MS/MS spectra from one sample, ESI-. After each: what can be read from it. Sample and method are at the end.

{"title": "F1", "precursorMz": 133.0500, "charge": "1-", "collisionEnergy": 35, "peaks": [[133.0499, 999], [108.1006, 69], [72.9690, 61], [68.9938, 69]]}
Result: Composition C5H9O4-; not identified further. Observed at 1473 s.

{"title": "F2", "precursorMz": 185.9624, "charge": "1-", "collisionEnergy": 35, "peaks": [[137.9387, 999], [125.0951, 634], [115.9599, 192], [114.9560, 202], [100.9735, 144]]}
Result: Reads as inorganic or metal-containing ion. Observed at 1484 s.

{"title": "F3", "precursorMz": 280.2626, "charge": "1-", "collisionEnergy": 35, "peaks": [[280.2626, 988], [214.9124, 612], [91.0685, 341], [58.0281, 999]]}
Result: Best ion formula, uncertain: C18H34NO-. Much of the strong signal is not assigned to this ion. Observed at 1491 s.

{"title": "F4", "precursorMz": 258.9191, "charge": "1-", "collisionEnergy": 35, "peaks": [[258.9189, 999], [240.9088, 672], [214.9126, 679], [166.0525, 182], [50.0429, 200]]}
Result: Reads as inorganic or metal-containing ion. A better scan would help confirm this. Observed at 1491 s.

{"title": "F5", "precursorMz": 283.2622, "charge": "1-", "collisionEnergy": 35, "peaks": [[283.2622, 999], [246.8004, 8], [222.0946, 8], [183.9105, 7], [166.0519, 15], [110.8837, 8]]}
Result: Best ion formula, uncertain: C18H35O2-. Observed at 1494 s.

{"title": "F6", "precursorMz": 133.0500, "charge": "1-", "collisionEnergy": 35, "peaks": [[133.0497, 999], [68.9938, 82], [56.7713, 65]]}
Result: Best ion formula, uncertain: C5H9O4-. A better scan would help confirm this. Observed at 1498 s.

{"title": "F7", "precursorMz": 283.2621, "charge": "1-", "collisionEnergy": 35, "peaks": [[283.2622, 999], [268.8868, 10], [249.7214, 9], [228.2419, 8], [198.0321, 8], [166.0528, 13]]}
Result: Best ion formula, uncertain: C18H35O2-. Observed at 1520 s.

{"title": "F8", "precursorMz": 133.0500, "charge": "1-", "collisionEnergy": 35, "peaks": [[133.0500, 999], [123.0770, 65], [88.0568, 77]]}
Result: Best ion formula, uncertain: C5H9O4-. A better scan would help confirm this. Observed at 1523 s.

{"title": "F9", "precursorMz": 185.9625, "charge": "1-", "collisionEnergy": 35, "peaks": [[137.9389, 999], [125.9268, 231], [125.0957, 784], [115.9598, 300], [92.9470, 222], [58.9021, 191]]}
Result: Reads as inorganic or metal-containing ion. A better scan would help confirm this. Observed at 1541 s.

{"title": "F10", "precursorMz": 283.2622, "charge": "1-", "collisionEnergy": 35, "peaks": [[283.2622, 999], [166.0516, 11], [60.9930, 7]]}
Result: Composition C18H35O2-; not identified further. A better scan would help confirm this. Observed at 1544 s.

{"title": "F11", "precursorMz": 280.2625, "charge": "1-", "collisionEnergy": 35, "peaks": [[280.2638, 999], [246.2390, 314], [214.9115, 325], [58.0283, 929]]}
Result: Best ion formula, uncertain: C18H34NO-. Much of the strong signal is not assigned to this ion. Observed at 1544 s.

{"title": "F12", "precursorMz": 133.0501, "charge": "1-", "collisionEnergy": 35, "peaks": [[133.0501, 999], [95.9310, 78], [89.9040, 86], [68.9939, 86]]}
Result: Composition C5H9O4-; not identified further. Observed at 1548 s.

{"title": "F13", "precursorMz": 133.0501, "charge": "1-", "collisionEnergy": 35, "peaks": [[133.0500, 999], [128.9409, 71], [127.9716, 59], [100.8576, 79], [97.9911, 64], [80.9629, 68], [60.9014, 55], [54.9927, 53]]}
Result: Best ion formula, uncertain: C5H9O4-. Observed at 1573 s.

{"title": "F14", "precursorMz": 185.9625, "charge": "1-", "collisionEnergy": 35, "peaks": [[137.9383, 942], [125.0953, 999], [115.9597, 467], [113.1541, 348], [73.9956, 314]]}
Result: Reads as inorganic or metal-containing ion. A better scan would help confirm this. Observed at 1576 s.

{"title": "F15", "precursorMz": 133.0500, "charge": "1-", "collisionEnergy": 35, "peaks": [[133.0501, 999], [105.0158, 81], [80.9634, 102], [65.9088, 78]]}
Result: Best ion formula, uncertain: C5H9O4-. Observed at 1598 s.

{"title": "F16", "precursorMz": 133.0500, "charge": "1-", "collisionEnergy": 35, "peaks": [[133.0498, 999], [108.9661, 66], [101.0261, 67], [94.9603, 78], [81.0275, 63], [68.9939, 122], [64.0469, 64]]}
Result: Best ion formula, uncertain: C5H9O4-. Observed at 1622 s.

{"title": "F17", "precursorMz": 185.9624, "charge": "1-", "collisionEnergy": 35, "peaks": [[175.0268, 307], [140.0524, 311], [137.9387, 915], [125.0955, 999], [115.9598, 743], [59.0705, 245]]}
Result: Reads as inorganic or metal-containing ion. A better scan would help confirm this. Observed at 1625 s.

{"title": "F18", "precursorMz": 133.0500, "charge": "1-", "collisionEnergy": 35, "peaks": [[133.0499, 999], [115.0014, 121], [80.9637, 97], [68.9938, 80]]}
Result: Best ion formula, uncertain: C5H9O4-. A better scan would help confirm this. Observed at 1646 s.

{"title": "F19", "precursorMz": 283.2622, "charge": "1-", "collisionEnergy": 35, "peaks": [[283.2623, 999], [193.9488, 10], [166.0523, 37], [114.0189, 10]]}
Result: Best ion formula, uncertain: C18H35O2-. Observed at 1667 s.

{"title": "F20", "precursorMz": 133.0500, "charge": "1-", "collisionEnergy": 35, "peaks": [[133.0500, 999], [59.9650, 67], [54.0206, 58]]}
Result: Best ion formula, uncertain: C5H9O4-. A better scan would help confirm this. Observed at 1670 s.

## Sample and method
Species: Mus musculus
Instrument: Thermo Q Exactive Orbitrap
Treatment: 13C-glucose infusion of dam for 3 hours
Time: embryonic day 15
Genotype: Akita diabetic dam
Material: fetal brain
Health: diabetic pregnancy (hyperglycemic)
Sample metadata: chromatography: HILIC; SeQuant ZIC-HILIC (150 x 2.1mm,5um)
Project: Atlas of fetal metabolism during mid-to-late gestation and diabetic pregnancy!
